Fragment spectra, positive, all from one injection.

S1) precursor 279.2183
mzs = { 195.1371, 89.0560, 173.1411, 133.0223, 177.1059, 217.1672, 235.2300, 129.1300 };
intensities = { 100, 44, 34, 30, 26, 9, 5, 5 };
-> Composition C14H31O5+; not identified further. This scan alone may not settle the call. Much of the strong signal is not assigned to this ion. Elutes at 223 s.

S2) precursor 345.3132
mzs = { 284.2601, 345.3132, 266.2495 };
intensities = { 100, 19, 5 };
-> Ion formula probably C19H41N2O3+. Elutes at 225 s.
Ranked candidates for C19H40N2O3 [M+H]+: C[N+](C)([O-])CCCNC(=O)CCCCCCCCCCCCCO (in silico) 13%; something else 87%
Peak formulas, by exact mass: 345.3132 precursor; 284.2601 C17H34NO2+; 266.2495 C17H32NO+

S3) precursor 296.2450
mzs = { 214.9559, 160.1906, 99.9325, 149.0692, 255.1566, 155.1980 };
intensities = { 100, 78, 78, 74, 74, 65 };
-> Ion formula probably C14H34NO5+. This ion alone may not settle the call. Elutes at 226 s.

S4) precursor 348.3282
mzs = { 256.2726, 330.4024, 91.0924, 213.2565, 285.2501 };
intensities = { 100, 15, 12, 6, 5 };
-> Composition C23H42NO+; not identified further. This scan alone may not settle the call. Much of the strong signal is not assigned to this ion. Elutes at 233 s.

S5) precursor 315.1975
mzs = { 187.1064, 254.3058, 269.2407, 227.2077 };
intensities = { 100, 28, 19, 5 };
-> Ion formula probably C20H27O3+. This scan alone may not settle the call. Much of the strong signal is not assigned to this ion. Elutes at 234 s.

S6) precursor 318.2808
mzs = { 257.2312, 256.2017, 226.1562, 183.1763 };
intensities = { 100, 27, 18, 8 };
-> Ion formula probably C21H36NO+. Much of the strong signal is not assigned to this ion. Elutes at 238 s.

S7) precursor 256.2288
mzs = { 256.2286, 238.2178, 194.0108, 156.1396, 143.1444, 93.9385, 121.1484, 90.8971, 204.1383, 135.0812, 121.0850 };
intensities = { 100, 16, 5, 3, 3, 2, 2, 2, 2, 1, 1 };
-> Ion formula probably C15H30NO2+. Elutes at 241 s.
Peak formulas, by exact mass: 256.2286 precursor; 238.2178 C15H28NO+; 156.1396 C9H18NO+; 143.1444 C9H19O+; 135.0812 C9H11O+

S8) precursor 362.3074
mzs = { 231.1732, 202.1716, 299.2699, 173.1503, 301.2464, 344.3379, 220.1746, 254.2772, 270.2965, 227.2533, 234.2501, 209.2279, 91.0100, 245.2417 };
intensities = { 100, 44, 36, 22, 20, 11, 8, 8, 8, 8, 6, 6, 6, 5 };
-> Ion formula probably C23H40NO2+. Elutes at 242 s.

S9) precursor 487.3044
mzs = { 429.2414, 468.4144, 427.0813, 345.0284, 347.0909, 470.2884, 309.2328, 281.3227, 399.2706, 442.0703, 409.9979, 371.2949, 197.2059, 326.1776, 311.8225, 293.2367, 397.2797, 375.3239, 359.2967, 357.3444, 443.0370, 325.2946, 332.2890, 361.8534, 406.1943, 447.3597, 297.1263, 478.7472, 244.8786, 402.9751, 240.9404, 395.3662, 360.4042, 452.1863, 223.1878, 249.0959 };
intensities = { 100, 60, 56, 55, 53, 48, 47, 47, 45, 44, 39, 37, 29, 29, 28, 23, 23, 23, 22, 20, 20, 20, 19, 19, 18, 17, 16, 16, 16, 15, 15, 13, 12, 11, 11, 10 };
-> Ion formula probably C24H43N2O8+. This ion alone may not settle the call. Much of the strong signal is not assigned to this ion. Elutes at 244 s.

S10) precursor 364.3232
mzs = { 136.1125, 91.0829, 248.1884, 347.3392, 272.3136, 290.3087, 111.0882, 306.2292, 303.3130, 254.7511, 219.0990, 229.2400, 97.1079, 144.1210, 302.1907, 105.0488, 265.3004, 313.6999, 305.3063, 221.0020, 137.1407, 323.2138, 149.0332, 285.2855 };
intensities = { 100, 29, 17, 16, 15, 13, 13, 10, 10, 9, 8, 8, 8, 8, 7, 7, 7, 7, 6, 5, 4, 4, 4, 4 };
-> Ion formula probably C23H42NO2+. Much of the strong signal is not assigned to this ion. Elutes at 244 s.

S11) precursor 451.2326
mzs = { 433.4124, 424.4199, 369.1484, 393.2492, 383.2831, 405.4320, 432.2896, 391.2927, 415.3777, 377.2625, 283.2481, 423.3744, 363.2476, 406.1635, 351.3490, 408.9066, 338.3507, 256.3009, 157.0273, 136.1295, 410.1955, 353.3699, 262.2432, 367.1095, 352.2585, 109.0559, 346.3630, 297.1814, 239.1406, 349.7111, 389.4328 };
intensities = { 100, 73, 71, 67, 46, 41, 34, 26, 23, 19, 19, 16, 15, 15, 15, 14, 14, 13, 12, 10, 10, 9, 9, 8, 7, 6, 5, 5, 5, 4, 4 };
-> Composition C22H36NaO8+; not identified further. This ion alone may not settle the call. Much of the strong signal is not assigned to this ion. Elutes at 250 s.

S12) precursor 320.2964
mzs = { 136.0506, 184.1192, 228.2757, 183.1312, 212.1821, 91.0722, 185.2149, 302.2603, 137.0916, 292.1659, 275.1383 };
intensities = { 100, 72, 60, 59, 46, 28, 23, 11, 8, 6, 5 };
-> Ion formula probably C21H38NO+. This scan alone may not settle the call. Much of the strong signal is not assigned to this ion. Elutes at 250 s.

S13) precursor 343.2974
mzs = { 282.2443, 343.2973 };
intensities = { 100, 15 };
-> Composition C19H39N2O3+; not identified further. This scan alone may not settle the call. Elutes at 251 s.
Peak formulas, by exact mass: 343.2973 precursor; 282.2443 C17H32NO2+

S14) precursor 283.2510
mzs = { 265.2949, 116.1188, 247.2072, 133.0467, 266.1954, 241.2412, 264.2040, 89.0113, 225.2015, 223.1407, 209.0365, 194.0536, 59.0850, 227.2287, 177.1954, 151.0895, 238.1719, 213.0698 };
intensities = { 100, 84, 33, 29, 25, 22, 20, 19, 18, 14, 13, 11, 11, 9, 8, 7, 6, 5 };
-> Losses from the precursor: C2H2O to 241.2412. Fragments with one fitting formula: 116.1188 C5H14N3+. No formula scored well. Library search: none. Elutes at 254 s.

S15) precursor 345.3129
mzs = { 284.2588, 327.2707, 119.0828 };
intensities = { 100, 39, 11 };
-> Ion formula probably C19H41N2O3+. This scan alone may not settle the call. Elutes at 256 s.

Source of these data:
Organism: Homo sapiens
MS platform: LTQ Orbitrap Velos
Sample metadata: time: 48 h; treatment: viral protein S plasmid; material: cells; strain: HEK293T
Dataset: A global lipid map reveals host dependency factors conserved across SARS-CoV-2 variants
